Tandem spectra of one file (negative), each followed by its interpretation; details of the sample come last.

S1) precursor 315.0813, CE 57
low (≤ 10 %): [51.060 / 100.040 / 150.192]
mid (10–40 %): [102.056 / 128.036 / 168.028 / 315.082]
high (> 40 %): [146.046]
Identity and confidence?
Formula: undetermined. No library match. Elutes at 8.7 min.

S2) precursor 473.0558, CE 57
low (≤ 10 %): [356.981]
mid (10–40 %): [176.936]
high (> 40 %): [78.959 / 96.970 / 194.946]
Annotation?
Likely inorganic or metal-containing ion. (p = 0.65). Elutes at 9.5 min.

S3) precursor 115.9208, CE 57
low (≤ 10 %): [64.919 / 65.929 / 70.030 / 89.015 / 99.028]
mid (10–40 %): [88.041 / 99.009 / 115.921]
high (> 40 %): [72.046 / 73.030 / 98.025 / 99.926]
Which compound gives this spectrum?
Formula: undetermined. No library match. The spectrum may be mixed. Elutes at 11.4 min.

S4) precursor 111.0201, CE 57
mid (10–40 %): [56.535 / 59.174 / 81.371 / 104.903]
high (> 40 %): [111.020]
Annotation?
Composition C4H3N2O2-; not identified further. This scan alone may not settle the call. Elutes at 12.0 min.

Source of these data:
Study organism: Eggerthella lenta
Instrument: Thermo Q Exactive HF hybrid Orbitrap
Sample: time point: TP4; chromatography: HILIC; ACQUITY UPLC BEH Amide (150 x 2.1mm,1.7um); arg group: HR
Dataset: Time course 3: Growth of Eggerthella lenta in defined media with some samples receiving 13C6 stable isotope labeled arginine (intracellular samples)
